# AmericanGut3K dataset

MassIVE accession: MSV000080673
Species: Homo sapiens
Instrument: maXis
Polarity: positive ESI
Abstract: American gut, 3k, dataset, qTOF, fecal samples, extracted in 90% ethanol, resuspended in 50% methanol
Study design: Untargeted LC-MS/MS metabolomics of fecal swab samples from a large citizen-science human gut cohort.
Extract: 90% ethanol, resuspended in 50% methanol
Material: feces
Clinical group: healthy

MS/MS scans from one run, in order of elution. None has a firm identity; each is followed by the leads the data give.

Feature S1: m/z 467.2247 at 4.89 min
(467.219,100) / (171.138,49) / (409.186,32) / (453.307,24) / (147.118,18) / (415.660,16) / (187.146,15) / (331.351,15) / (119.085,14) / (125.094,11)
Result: Small ions: 171.138 C10H19O2+, 119.085 C9H11+.

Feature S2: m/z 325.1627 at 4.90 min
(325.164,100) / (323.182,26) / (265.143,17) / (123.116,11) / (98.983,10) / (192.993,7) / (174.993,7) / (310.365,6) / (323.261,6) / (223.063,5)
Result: Tentative composition C15H26NaO6+. This scan alone may not settle the call.

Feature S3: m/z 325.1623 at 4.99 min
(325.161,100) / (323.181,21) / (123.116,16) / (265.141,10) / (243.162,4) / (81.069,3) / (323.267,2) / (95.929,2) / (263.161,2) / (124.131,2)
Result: Tentative composition C15H26NaO6+. This scan alone may not settle the call.
Annotated peaks: 81.069 C6H9+; 123.116 C9H15+; 263.161 C14H24NaO3+ loss of CH2O3; 265.141 C13H22NaO4+ loss of C2H4O2; 325.161 C15H26NaO6+ precursor

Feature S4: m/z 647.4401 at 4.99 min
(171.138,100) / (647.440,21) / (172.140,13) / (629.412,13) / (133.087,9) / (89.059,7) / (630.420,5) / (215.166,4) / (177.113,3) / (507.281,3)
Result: Small ions: 171.138 C10H19O2+, 89.059 C4H9O2+.

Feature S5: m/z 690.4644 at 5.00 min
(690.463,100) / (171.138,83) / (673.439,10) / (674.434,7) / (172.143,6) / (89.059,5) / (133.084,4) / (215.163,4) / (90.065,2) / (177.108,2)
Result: Likely CCCCCCCC(=O)OCCOCCOCCOCCOCCOCCOCCOCCOCCOCCOCCOCCO (C32H64O14, [M+NH4]+).
Candidates for C32H64O14 [M+NH4]+, with the chance of each: CCCCCCCC(=O)OCCOCCOCCOCCOCCOCCOCCOCCOCCOCCOCCOCCO, p=0.76; other, p=0.24
Annotated peaks: 89.059 C4H9O2+ (piece *CCOCCO); 171.138 C10H19O2+ (piece *CCOC(=O)CCCCCCC); 215.163 C12H23O3+ (piece *CCOCCOC(=O)CCCCCCC); 673.439 C32H65O14+ loss of NH3; 674.434 C31H64NO14+ loss of CH4; 690.463 C32H68NO14+ precursor

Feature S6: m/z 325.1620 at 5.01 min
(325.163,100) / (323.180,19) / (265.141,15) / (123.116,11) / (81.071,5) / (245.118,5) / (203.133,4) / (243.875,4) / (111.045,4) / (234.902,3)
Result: Tentative composition C15H26NaO6+. This scan alone may not settle the call.

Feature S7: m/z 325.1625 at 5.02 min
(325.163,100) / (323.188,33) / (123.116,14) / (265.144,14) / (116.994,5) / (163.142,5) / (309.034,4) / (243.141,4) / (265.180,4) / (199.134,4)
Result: Tentative composition C15H26NaO6+. This scan alone may not settle the call.

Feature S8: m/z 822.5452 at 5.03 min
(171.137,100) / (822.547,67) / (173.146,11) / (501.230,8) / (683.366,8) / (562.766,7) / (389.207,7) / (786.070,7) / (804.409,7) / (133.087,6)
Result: Tentatively CCCCCCCC(=O)OCCOCCOCCOCCOCCOCCOCCOCCOCCOCCOCCOCCOCCOCCOCCO (C38H76O17, [M+NH4]+). This scan alone may not settle the call.
Candidates for C38H76O17 [M+NH4]+, with the chance of each: CCCCCCCC(=O)OCCOCCOCCOCCOCCOCCOCCOCCOCCOCCOCCOCCOCCOCCOCCO, p=0.66; CCCCC(CC)C(=O)OCCOCCOCCOCCOCCOCCOCCOCCOCCOCCOCCOCCOCCOCCOCCO, p=0.03; other, p=0.31
Annotated peaks: 171.137 C10H19O2+; 822.547 C38H80NO17+ precursor

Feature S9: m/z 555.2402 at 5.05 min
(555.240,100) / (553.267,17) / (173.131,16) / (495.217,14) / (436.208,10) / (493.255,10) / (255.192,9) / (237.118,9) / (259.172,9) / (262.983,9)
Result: Tentative composition C25H40NaO12+. This scan alone may not settle the call.

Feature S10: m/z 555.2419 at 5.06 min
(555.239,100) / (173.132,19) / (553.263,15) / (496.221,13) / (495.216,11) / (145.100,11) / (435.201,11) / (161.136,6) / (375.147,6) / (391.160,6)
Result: Tentative composition C25H40NaO12+. This scan alone may not settle the call.

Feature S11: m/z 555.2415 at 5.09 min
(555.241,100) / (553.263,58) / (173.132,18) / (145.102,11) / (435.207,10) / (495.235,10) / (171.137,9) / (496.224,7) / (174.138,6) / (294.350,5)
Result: Tentative composition C25H40NaO12+. This scan alone may not settle the call.

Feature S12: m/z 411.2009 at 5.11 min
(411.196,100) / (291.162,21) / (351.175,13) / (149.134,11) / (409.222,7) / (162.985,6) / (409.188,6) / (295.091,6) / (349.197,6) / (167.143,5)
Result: Tentative composition C19H32NaO8+. This scan alone may not settle the call.

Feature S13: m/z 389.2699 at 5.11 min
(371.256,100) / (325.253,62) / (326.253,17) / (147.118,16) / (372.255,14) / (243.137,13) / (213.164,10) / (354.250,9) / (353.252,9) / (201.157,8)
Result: Tentative composition C24H37O4+.
Candidates for C24H36O4 [M+H]+, with the chance of each: 3,12-Diketocholanic acid, CC(CCC(=O)O)C1CCC2C3CCC4CC(=O)CCC4(C)C3CC(=O)C12C, p=0.17; 7,12-Dioxo-5beta-cholan-24-oic acid, CC(CCC(=O)O)C1CCC2C3C(=O)CC4CCCCC4(C)C3CC(=O)C12C, p=0.04; other, p=0.79
Annotated peaks: 213.164 C16H21+; 243.137 C16H19O2+; 325.253 C23H33O+ loss of CH2O2 + H2O; 371.256 C24H35O3+ loss of H2O

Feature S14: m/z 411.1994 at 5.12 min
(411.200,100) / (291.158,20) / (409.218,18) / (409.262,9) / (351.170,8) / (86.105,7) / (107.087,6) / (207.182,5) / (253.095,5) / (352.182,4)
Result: Tentative composition C19H32NaO8+. This scan alone may not settle the call.

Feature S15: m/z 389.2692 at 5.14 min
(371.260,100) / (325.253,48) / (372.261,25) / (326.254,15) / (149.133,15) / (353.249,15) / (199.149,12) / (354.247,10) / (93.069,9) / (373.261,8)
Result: C24H37O4+; most likely C24H36O4 as [M+H]+. No structure assigned.

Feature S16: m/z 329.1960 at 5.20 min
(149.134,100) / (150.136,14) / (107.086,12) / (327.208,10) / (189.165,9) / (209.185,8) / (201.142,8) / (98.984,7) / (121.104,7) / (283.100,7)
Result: The ion is C17H29O6+. This scan alone may not settle the call. Much of the strong signal is not assigned to this ion.

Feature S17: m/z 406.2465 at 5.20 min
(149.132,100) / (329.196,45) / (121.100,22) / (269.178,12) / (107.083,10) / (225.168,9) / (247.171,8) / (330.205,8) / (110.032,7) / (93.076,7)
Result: Small ions: 149.132 C11H17+.

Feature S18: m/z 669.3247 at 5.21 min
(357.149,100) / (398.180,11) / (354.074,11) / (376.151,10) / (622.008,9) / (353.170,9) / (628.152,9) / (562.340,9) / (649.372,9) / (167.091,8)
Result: No confident match or formula.

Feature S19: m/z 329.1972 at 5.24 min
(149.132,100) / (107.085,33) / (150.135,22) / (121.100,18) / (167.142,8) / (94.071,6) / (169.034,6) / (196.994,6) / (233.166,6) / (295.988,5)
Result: C17H29O6+; most likely C17H28O6 as [M+H]+. No structure assigned. This scan alone may not settle the call.
Annotated peaks: 107.085 C8H11+; 121.100 C9H13+; 149.132 C11H17+; 167.142 C11H19O+

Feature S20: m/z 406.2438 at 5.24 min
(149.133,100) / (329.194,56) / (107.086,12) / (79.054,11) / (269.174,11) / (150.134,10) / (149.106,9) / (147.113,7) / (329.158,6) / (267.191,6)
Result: Tentative composition C19H36NO8+. This scan alone may not settle the call.

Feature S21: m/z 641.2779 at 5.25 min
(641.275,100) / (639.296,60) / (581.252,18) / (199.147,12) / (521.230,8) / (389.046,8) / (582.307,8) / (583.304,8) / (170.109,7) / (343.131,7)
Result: Unassigned.

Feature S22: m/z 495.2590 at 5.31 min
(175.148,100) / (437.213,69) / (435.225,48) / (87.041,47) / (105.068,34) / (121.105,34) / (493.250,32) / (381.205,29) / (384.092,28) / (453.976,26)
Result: Tentative composition C26H39O9+.

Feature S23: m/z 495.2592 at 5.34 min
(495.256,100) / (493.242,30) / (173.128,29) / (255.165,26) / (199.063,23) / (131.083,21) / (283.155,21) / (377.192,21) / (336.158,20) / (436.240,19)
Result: Tentative composition C24H40NaO9+. This scan alone may not settle the call.

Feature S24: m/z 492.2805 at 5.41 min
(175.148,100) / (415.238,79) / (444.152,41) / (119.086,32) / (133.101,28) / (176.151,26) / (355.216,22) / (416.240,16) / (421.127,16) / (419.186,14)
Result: The ion is C23H42NO10+. This scan alone may not settle the call.
Annotated peaks: 119.086 C9H11+; 133.101 C10H13+; 175.148 C13H19+; 355.216 C22H29NO3+•

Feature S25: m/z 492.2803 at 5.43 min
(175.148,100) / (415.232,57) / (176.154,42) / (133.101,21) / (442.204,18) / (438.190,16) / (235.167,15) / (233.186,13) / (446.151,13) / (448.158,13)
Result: Tentative composition C23H42NO10+. This scan alone may not settle the call.
Annotated peaks: 133.101 C10H13+; 175.148 C13H19+; 415.232 C21H35O8+ loss of C2H7NO2

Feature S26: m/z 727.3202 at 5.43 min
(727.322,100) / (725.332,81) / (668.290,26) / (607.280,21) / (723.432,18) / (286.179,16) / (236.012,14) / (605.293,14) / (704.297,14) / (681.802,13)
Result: Unknown.

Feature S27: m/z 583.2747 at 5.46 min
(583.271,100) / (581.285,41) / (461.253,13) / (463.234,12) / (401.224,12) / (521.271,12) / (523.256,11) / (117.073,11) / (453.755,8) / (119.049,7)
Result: Tentative composition C29H43O12+. This scan alone may not settle the call.

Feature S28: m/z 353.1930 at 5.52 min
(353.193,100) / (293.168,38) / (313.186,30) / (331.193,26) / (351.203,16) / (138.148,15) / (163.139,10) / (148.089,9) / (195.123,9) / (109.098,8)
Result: The ion is C17H30NaO6+. This scan alone may not settle the call. Much of the strong signal is not assigned to this ion.

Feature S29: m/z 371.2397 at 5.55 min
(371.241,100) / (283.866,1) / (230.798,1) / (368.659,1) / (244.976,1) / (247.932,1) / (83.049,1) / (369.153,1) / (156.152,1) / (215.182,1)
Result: Tentative composition C18H36NaO6+. This scan alone may not settle the call.

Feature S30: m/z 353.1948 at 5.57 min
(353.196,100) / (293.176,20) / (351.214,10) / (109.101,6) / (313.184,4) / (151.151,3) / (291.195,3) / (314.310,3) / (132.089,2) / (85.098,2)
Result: Small ions: 109.101 C8H13+.

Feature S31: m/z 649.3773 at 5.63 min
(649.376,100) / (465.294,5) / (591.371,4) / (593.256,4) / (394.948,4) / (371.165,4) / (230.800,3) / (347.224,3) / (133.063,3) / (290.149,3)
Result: Tentative composition C30H58NaO13+. This scan alone may not settle the call.

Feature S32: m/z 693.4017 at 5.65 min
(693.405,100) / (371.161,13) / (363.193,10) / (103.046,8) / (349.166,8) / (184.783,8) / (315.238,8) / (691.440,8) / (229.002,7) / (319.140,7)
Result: Tentative composition C32H62NaO14+. This ion alone may not settle the call.

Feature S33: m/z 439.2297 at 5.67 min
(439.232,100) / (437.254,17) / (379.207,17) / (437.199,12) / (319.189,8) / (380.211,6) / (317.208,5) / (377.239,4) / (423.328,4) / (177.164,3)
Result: Tentative composition C21H36NaO8+.

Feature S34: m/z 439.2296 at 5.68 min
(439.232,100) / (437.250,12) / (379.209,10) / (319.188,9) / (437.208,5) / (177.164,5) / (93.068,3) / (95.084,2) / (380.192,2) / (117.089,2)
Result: Tentative composition C21H36NaO8+.
